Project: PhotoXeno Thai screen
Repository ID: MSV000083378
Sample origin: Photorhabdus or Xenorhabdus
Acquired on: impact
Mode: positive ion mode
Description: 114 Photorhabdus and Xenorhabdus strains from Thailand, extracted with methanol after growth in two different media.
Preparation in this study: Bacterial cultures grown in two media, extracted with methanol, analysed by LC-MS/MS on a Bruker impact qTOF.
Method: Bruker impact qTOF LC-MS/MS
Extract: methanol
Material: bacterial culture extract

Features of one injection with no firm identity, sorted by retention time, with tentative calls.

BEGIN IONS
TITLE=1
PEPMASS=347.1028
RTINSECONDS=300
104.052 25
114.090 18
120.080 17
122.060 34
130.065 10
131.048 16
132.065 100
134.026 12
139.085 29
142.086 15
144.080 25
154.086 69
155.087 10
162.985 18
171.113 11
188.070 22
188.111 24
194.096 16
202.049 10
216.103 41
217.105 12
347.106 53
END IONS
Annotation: Tentative formulas, best first: C17H19N2O4S+, score 0.25.

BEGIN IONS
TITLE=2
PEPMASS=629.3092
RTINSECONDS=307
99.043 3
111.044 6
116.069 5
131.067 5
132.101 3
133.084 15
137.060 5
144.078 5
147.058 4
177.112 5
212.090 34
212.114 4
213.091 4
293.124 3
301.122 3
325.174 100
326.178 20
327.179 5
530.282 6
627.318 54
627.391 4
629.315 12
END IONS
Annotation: [M+K]+ of C26H54O14; best candidate, uncertain: HO-PEG13-OH, OCCOCCOCCOCCOCCOCCOCCOCCOCCOCCOCCOCCOCCO. This ion alone may not settle the call.
Assigned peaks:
- 111.044: C6H7O2+
- 137.060: C8H9O2+
- 147.058: C8H12K+
- 325.174: C16H30KO4+
- 629.315: C26H54KO14+ (precursor)

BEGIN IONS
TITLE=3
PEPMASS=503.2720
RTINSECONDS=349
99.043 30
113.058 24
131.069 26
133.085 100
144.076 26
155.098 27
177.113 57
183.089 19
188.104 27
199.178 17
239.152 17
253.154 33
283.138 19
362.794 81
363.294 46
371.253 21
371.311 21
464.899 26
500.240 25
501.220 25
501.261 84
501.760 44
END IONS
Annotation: Not annotated.

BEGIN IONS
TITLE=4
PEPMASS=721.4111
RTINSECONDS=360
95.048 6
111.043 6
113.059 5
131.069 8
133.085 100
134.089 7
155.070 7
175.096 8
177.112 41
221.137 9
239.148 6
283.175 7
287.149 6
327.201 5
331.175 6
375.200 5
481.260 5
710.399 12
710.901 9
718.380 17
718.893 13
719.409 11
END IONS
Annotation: Tentative formulas, best first: C32H66O15P+, score 0.15; C39H61O12+, score 0.09.

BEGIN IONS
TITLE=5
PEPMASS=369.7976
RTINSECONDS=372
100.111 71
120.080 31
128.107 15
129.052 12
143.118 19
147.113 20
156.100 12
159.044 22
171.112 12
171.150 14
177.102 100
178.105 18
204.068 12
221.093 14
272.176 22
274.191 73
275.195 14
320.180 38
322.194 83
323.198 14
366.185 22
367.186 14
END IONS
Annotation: By mass alone: 100.111 C6H14N+.

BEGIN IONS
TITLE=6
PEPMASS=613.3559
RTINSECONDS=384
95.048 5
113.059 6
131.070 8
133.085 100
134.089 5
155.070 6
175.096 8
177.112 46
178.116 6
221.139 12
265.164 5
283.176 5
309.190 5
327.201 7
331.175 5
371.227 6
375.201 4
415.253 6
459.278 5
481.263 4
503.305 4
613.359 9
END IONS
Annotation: Tentative formulas, best first: C32H53O11+, score 0.34.

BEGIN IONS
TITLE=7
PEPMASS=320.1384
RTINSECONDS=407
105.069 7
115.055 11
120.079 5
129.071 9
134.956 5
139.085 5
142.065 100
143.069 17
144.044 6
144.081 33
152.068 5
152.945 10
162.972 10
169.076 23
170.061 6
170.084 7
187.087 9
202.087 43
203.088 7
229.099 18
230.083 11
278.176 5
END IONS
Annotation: Likely formula C19H17N3O2 ([M+H]+, ion C19H18N3O2+).
Assigned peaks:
- 105.069: C8H9+
- 115.055: C9H7+
- 120.079: C8H10N+
- 129.071: C10H9+
- 139.085: C7H11N2O+
- 142.065: C10H8N+
- 144.044: C9H6NO+
- 152.068: C8H10NO2+
- 169.076: C11H9N2+
- 187.087: C11H11N2O+
- 202.087: C12H12NO2+
- 229.099: C18H13+ (loss of CH5N3O2)

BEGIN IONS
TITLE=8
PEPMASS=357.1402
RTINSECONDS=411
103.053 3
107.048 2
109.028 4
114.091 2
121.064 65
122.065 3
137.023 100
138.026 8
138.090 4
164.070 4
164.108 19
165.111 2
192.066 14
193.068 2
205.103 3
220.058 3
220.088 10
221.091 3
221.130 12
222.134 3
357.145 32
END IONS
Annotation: Likely formula C19H20N2O5 ([M+H]+, ion C19H21N2O5+).
Structure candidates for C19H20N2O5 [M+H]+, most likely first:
- CC1OC(c2cccc(O)c2O)=NC1C(=O)NCCc1ccc(O)cc1 (in silico) 0.14
- other 0.86
Assigned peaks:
- 109.028: C6H5O2+
- 121.064: C8H9O+
- 137.023: C7H5O3+
- 164.070: C9H10NO2+
- 164.108: C10H14NO+
- 192.066: C10H10NO3+
- 357.145: C19H21N2O5+ (precursor)

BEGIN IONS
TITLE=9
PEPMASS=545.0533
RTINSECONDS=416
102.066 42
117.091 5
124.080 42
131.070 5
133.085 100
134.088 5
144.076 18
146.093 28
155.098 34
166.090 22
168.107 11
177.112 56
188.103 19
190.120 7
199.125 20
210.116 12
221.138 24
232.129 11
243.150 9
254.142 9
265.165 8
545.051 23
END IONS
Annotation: Best ion formula, uncertain: C26H17N4O6S2+. This ion alone may not settle the call.

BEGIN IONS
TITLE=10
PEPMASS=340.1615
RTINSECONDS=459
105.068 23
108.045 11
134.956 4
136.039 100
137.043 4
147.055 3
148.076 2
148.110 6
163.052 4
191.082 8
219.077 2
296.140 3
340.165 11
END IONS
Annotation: Tentative formulas, best first: C19H22N3O3+, score 0.08.

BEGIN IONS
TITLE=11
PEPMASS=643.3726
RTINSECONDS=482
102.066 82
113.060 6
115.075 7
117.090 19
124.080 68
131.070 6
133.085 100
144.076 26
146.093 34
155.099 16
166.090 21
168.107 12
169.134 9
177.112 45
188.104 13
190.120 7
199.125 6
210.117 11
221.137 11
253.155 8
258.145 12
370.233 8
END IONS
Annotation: Likely formula C33H50N6O7 ([M+H]+, ion C33H51N6O7+). Class: Carboxylic acids and derivatives. A better scan would help confirm this.
Assigned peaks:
- 102.066: C3H8N3O+
- 113.060: C6H9O2+
- 115.075: C6H11O2+
- 117.090: C6H13O2+
- 169.134: C9H17N2O+
- 210.117: C5H16N5O4+

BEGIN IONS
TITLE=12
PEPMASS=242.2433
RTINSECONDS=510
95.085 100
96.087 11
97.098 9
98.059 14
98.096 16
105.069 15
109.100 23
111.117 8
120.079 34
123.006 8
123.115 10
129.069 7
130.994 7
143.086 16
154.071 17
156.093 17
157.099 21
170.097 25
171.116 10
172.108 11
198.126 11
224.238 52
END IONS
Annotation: Likely formula C15H31NO ([M+H]+, ion C15H32NO+). A better scan would help confirm this.
Assigned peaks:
- 95.085: C7H11+
- 98.096: C6H12N+
- 109.100: C8H13+
- 111.117: C8H15+
- 123.115: C9H15+
- 224.238: C15H30N+ (loss of H2O)

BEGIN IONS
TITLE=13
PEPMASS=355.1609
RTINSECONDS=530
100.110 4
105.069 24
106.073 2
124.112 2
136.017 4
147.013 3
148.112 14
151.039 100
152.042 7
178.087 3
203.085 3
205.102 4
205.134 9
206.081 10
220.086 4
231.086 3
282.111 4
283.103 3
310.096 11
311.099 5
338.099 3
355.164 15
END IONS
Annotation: Tentative formulas, best first: C20H23N2O4+, score 0.16.

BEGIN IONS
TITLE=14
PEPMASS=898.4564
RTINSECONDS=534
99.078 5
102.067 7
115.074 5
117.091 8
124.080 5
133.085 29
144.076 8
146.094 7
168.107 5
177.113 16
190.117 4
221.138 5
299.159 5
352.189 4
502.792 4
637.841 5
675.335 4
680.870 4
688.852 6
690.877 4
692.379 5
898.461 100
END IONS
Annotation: Best ion formula, uncertain: C46H65N7NaO10+. This ion alone may not settle the call.
Assigned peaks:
- 115.074: C6H11O2+
- 117.091: C6H13O2+
- 190.117: C7H16N3O3+
- 898.461: C46H65N7NaO10+ (precursor)

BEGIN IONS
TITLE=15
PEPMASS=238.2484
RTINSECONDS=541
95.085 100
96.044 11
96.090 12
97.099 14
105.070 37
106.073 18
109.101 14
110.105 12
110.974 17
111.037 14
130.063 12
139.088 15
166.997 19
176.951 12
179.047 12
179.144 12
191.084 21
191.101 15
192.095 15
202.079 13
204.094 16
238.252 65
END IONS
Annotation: By mass alone: 97.099 C7H13+.

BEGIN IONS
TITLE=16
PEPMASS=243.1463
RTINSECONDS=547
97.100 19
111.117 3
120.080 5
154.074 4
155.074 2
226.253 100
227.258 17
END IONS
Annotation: Best ion formula, uncertain: C15H19N2O+. A better scan would help confirm this. Much of the strong signal is not assigned to this ion.

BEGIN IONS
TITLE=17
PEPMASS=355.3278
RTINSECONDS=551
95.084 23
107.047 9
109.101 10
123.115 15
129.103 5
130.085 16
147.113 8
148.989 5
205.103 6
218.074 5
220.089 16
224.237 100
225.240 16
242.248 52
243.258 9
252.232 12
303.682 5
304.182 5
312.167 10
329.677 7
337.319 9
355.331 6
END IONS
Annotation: Tentative formulas, best first: C21H43N2O2+, score 0.84. The first would be C21H42N2O2 as [M+H]+. Assuming C21H43N2O2+: fragment formulas: 337.319 C21H41N2O+, 252.232 C16H30NO+, 242.248 C15H32NO+, 224.237 C15H30N+, 147.113 C6H15N2O2+, 130.085 C6H12NO2+, 129.103 C6H13N2O+, 123.115 C9H15+, 109.101 C8H13+, 107.047 C7H7O+, 95.084 C7H11+.

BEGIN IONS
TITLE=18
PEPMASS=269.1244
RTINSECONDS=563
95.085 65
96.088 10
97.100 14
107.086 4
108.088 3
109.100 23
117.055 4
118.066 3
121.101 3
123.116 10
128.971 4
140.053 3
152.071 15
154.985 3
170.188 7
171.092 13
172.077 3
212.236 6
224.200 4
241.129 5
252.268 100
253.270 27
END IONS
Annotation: By mass alone: 97.100 C7H13+.

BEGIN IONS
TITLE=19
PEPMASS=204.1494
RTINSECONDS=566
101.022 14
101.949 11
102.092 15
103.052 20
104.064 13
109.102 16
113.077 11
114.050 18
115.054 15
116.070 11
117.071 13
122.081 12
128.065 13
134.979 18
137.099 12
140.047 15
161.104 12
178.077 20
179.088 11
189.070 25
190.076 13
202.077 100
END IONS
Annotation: By mass alone: 109.102 C8H13+.

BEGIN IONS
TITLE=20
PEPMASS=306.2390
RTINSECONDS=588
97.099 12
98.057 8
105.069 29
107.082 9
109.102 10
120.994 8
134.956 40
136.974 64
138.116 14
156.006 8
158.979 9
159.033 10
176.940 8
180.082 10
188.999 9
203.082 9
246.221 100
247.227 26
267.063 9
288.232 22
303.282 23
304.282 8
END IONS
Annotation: Best ion formula, uncertain: C19H32NO2+.
Assigned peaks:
- 97.099: C7H13+
- 105.069: C8H9+
- 109.102: C8H13+
- 246.221: C17H28N+ (loss of C2H4O2)
- 288.232: C19H30NO+ (loss of H2O)

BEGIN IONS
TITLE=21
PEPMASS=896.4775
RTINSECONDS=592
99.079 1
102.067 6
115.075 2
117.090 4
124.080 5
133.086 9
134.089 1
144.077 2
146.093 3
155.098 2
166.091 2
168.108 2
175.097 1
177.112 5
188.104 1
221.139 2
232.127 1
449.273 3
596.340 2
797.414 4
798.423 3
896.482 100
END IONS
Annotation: Best ion formula, uncertain: C47H67N7NaO9+. A better scan would help confirm this.
Structure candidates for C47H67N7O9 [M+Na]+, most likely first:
- Xentrivalpeptide N, CCC(C)C1NC(=O)C(C(C)C)NC(=O)C2CCCN2C(=O)C(Cc2ccccc2)NC(=O)C(NC(=O)C(NC(=O)Cc2ccccc2)C(C)C)C(C)OC(=O)C(C(C)C)NC1=O 0.28
- other 0.72
Assigned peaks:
- 99.079: C6H11O+
- 102.067: C3H8N3O+
- 115.075: C6H11O2+
- 117.090: C6H13O2+
- 896.482: C47H67N7NaO9+ (precursor)

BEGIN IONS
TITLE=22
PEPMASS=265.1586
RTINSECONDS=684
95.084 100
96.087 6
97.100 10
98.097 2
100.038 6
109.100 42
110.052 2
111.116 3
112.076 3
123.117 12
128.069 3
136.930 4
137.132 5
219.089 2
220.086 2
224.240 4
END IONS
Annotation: Tentative formulas, best first: C19H21O+, score 0.84. Assuming C19H21O+: assigned ions: 123.117 C9H15+, 109.100 C8H13+, 97.100 C7H13+, 95.084 C7H11+.

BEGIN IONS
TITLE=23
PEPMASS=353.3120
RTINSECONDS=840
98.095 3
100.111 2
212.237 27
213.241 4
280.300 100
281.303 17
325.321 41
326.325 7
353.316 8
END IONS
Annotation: Tentative formulas, best first: C21H41N2O2+, score 0.64. The first would be C21H40N2O2 as [M+H]+. Assuming C21H41N2O2+: fragment formulas: 325.321 C20H41N2O+, 280.300 C19H38N+, 212.237 C14H30N+.

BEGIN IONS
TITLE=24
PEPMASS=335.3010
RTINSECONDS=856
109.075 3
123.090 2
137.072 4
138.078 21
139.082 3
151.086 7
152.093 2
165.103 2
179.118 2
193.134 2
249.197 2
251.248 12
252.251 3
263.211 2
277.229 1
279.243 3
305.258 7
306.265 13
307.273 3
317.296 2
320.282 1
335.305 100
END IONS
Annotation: Tentative formulas, best first: C21H39N2O+, score 0.16. Losses from the precursor: C2H4 to 307.273.
